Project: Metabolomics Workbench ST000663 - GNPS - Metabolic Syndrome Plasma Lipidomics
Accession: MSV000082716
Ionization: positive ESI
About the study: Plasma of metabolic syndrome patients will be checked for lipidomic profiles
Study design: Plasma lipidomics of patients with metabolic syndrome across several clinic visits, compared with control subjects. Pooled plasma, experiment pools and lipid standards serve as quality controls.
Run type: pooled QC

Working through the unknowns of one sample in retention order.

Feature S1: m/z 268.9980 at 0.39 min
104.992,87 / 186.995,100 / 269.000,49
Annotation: Reads as salt cluster ion (C6H9O6Na4+). This scan alone may not settle the call.

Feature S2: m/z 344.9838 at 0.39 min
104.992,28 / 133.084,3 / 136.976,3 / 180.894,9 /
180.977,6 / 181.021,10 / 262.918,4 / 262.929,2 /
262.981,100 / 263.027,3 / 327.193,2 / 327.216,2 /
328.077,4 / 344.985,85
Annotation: Reads as inorganic or metal-containing ion.

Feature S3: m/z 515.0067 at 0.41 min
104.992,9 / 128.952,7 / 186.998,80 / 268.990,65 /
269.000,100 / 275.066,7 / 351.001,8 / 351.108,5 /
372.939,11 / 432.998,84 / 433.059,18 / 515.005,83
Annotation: Reads as salt cluster ion (C12H18O12Na7+).

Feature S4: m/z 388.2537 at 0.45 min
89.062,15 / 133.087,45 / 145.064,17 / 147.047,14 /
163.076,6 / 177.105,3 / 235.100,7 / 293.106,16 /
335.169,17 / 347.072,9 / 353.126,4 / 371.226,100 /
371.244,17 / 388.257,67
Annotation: Composition C16H38NO9+; not identified further. This scan alone may not settle the call.

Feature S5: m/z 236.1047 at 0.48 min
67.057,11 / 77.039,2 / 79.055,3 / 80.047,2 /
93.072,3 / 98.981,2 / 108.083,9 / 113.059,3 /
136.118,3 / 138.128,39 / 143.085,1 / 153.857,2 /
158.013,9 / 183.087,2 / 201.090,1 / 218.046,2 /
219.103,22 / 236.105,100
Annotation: Best ion formula, uncertain: C9H19NO4P+. This scan alone may not settle the call.
Annotated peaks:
  m/z 77.039 C6H5+ loss of C3H14NO4P
  m/z 138.128 C9H16N+ loss of H3PO4
  m/z 158.013 C6H7O3P+•
  m/z 236.105 precursor
Ranked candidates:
  O=P(O)(O)OCC1CCCN2CCCC12 as [M+H]+ (in silico), p=7%
  C[N+]1(C)C2CCC(C2)C1COP(=O)(O)O as [M]+, p=3%
  other, p=90%

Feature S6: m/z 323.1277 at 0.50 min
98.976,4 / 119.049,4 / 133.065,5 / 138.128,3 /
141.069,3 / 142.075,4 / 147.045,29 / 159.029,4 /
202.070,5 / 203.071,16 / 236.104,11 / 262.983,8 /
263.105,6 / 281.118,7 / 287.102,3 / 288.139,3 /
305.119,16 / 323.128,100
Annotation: Ion C20H19O4+, likely [M+H]+ of C20H18O4; structure open. This scan alone may not settle the call.
Annotated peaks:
  m/z 119.049 C8H7O+
  m/z 133.065 C9H9O+ loss of C11H10O3
  m/z 141.069 C11H9+ loss of C9H10O4
  m/z 147.045 C9H7O2+ loss of C11H12O2
  m/z 203.071 C12H11O3+ loss of C8H8O
  m/z 281.118 C18H17O3+ loss of C2H2O
  m/z 305.119 C20H17O3+ loss of H2O
  m/z 323.128 precursor

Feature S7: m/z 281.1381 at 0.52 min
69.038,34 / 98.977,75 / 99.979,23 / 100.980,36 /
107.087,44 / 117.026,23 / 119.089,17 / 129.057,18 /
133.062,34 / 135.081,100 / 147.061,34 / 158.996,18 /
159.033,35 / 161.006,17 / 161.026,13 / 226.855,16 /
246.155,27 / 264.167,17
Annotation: Best ion formula, uncertain: C15H21O5+. Some main peaks are unassigned, so the spectrum may be mixed.

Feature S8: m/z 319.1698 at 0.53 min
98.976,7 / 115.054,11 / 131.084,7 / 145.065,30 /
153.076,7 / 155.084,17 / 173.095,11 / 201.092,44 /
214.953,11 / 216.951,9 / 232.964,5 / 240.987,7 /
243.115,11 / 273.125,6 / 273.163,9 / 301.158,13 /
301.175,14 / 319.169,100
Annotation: Best ion formula, uncertain: C22H23O2+.

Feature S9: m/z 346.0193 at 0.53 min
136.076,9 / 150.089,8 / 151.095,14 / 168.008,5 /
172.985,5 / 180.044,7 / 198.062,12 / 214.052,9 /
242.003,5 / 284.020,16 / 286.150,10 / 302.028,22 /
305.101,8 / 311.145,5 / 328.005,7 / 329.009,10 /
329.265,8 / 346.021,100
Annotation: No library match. No formula scored well. Fragments with one fitting formula: 136.076 C8H10NO+. Possible markers: 136.076 (tyrosine immonium).

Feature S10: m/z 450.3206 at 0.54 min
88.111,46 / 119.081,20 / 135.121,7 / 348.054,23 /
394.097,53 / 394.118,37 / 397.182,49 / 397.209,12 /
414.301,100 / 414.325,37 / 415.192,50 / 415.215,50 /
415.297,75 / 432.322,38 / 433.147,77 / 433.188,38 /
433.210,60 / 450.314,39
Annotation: Ion C26H44NO5+, likely [M+H]+ of C26H43NO5; structure open. Some main peaks are unassigned, so the spectrum may be mixed.

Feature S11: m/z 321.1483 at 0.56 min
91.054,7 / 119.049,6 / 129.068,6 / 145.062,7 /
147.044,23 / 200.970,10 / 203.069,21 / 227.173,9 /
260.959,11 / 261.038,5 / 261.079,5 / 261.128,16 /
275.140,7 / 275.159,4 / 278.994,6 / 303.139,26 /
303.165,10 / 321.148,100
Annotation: Best ion formula, uncertain: C21H21O3+.

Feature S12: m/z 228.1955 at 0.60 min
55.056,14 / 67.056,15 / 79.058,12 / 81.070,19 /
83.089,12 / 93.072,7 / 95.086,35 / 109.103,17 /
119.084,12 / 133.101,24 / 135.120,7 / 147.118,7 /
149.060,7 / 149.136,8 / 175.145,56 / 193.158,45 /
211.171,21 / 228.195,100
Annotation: Composition C13H26NO2+; not identified further. This scan alone may not settle the call.

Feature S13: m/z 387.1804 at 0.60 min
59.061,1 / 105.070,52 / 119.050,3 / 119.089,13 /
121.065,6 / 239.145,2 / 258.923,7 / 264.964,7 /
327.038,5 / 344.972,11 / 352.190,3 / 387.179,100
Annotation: [M+H]+ of C22H26O6; a weak lead is Cc1ccc(C2OC3COC(c4ccc(C)cc4)OC3C(C(O)CO)O2)cc1 or something close to it.
Annotated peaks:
  m/z 105.070 C8H9+
  m/z 119.050 C8H7O+
  m/z 121.065 C8H9O+
  m/z 387.179 precursor
Ranked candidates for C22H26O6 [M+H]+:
  Cc1ccc(C2OC3COC(c4ccc(C)cc4)OC3C(C(O)CO)O2)cc1, p=42%
  Cc1cccc(C2OC3COC(c4cccc(C)c4)OC3C(C(O)CO)O2)c1, p=23%
  Cc1ccc(C2OC3COC(c4ccccc4C)OC3C(C(O)CO)O2)cc1, p=9%
  other, p=26%

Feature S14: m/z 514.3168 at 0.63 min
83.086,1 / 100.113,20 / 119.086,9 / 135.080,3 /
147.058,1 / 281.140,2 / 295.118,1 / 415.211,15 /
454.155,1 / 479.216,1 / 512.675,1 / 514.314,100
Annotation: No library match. Candidate ion formulas, none certain: C30H44NO6+ (82% of fragment height). If C30H44NO6+: peaks explained: 415.211 C24H31O6+, 295.118 C15H19O6+, 281.140 C15H21O5+, 135.080 C9H11O+, 119.086 C9H11+, 100.113 C6H14N+, 83.086 C6H11+.

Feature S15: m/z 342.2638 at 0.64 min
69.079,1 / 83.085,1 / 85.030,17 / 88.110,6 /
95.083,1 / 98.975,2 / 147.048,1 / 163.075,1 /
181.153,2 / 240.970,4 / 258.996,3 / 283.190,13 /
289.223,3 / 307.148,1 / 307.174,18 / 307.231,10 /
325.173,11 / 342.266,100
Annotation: Best ion formula, uncertain: C19H36NO4+.

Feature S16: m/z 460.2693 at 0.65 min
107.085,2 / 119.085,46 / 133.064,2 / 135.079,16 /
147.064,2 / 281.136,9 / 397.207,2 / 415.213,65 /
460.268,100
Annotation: Best ion formula, uncertain: C26H38NO6+.
Annotated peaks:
  m/z 119.085 C9H11+
  m/z 415.213 C24H31O6+ loss of C2H7N
  m/z 460.268 precursor

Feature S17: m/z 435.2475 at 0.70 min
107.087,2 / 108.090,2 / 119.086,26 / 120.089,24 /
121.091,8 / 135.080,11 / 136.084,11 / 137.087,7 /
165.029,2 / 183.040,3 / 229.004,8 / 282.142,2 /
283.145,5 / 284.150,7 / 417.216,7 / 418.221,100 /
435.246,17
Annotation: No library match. No formula scored well. Mass differences fit NH3 to 418.221. Fragments with one fitting formula: 119.086 C9H11+.

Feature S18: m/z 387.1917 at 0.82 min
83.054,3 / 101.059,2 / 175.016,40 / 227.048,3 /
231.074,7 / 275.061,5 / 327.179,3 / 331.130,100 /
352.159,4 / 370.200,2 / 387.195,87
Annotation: Best ion formula, uncertain: C21H27N2O5+. This scan alone may not settle the call.
Annotated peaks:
  m/z 331.130 C17H19N2O5+ loss of C4H8
  m/z 387.195 precursor

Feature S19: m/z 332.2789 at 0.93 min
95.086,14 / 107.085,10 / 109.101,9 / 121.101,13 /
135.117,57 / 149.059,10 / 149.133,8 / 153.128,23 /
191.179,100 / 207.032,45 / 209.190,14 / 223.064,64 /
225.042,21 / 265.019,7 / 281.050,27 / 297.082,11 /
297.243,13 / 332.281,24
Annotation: Composition C18H38NO4+; not identified further. This scan alone may not settle the call. Some main peaks are unassigned, so the spectrum may be mixed.

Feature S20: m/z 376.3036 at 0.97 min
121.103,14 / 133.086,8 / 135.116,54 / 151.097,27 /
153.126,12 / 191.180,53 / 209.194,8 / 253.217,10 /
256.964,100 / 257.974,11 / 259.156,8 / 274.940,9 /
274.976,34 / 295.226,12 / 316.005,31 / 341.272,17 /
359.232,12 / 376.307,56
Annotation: Best ion formula, uncertain: C20H42NO5+. This scan alone may not settle the call.

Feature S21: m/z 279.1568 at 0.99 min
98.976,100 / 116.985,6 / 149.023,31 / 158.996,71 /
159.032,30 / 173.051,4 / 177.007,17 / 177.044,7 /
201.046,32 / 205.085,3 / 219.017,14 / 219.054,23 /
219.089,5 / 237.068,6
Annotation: Reads as calcium adduct ion (CaC10H27N2O4+).

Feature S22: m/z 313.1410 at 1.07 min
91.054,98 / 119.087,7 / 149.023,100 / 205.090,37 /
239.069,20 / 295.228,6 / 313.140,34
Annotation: Likely Benzyl butyl phthalate, CCCCOC(=O)c1ccccc1C(=O)OCc1ccccc1 or a close isomer (C19H20O4, [M+H]+). Likely class: Benzene and substituted derivatives.
Annotated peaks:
  m/z 91.054 C7H7+
  m/z 149.023 C8H5O3+ loss of C11H16O
  m/z 239.069 C15H11O3+ loss of C4H10O
  m/z 313.140 precursor
Ranked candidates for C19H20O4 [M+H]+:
  Benzyl butyl phthalate, CCCCOC(=O)c1ccccc1C(=O)OCc1ccccc1, p=45%
  other, p=55%

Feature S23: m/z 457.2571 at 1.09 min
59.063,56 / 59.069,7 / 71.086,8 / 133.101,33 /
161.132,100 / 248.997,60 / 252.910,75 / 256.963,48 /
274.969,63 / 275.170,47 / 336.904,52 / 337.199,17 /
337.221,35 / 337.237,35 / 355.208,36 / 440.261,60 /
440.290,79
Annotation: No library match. No formula scored well. Fragments with one fitting formula: 161.132 C12H17+, 133.101 C10H13+, 71.086 C5H11+.

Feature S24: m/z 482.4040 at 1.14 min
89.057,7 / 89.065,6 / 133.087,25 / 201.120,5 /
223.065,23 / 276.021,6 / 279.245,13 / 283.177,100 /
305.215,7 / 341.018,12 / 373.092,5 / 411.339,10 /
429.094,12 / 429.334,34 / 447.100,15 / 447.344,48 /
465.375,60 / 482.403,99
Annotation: Composition C25H56NO7+; not identified further. This scan alone may not settle the call.

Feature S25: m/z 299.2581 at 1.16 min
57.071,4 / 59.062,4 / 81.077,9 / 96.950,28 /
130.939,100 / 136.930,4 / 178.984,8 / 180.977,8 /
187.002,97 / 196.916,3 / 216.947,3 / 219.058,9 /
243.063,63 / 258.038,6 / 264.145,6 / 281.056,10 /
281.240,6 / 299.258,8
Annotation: Composition C18H35O3+; not identified further. This scan alone may not settle the call. Some main peaks are unassigned, so the spectrum may be mixed.
